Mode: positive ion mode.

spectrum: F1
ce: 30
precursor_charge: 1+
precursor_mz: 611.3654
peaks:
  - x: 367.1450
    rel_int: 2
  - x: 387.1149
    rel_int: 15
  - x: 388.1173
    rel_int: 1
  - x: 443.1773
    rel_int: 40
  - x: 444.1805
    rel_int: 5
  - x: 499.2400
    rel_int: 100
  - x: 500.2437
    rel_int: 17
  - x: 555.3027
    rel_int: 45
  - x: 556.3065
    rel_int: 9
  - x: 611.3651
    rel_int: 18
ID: Best ion formula, uncertain: C40H52O3P+. RT = 5.7 min.
Fragment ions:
611.3651 = precursor
555.3027 = C36H44O3P+ loss of C4H8
499.2400 = C32H36O3P+ loss of C8H16
443.1773 = C28H28O3P+ loss of C12H24
387.1149 = C24H20O3P+
Candidates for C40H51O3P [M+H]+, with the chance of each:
CC(C)(C)c1ccc(OP(Oc2ccc(-c3ccccc3)cc2)Oc2ccc(C(C)(C)C)cc2C(C)(C)C)c(C(C)(C)C)c1 (in silico): 10%
not listed: 90%

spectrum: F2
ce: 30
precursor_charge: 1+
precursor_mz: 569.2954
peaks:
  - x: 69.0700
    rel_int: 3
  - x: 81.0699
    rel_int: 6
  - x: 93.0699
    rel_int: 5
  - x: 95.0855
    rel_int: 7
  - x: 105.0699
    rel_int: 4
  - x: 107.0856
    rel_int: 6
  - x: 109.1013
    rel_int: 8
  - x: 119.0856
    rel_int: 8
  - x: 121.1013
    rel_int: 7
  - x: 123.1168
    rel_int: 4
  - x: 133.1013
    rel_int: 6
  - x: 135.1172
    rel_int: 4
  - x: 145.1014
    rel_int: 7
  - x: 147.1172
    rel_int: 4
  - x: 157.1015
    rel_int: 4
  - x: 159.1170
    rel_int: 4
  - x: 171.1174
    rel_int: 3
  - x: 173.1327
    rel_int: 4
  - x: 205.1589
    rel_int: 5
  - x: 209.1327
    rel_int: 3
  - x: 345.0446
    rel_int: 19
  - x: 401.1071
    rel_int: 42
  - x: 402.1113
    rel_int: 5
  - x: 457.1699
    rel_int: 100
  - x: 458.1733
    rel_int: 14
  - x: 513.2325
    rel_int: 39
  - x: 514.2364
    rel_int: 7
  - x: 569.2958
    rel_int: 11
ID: Losses from the precursor: C4H8 to 513.2325. Candidate ion formulas, none certain: C29H45O11+ (87% of fragment height). If C29H45O11+: assigned ions: 513.2325 C25H37O11+, 457.1699 C21H29O11+, 401.1071 C17H21O11+, 345.0446 C13H13O11+, 205.1589 C14H21O+, 159.1170 C12H15+, 157.1015 C12H13+, 147.1172 C11H15+, 145.1014 C11H13+, 133.1013 C10H13+, 123.1168 C9H15+, 121.1013 C9H13+, 119.0856 C9H11+, 109.1013 C8H13+, 107.0856 C8H11+, 105.0699 C8H9+, 95.0855 C7H11+, 93.0699 C7H9+, 81.0699 C6H9+. The spectrum may be mixed. RT = 5.7 min

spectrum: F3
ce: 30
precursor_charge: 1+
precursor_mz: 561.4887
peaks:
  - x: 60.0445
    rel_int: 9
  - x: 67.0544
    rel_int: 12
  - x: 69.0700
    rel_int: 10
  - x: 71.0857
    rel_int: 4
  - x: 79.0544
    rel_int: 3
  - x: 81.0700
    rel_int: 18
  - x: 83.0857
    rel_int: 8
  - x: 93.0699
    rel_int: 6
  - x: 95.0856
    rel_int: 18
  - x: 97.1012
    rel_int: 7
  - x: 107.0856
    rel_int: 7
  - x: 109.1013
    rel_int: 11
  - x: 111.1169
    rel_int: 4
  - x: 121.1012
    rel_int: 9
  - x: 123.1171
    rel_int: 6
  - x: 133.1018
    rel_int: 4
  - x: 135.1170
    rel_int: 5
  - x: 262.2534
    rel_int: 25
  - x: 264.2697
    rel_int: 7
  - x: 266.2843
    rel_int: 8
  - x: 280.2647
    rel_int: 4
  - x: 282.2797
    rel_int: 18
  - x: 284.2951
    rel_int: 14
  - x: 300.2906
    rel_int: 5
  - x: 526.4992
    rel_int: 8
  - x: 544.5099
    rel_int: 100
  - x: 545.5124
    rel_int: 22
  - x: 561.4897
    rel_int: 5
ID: Composition C36H65O4+; not identified further. This scan alone may not settle the call. Some main peaks are unassigned, so the spectrum may be mixed. RT = 5.7 min

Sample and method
Organism: Medicago sativa (alfalfa silage)
Mass spectrometer: Thermo Orbitrap Exploris 120
This injection: method: positive mode; material: alfalfa silage; treatment: Lactiplantibacillus plantarum BX62 inoculation; factor: BX62 inoculation; sample source: BX62 Silage
Project: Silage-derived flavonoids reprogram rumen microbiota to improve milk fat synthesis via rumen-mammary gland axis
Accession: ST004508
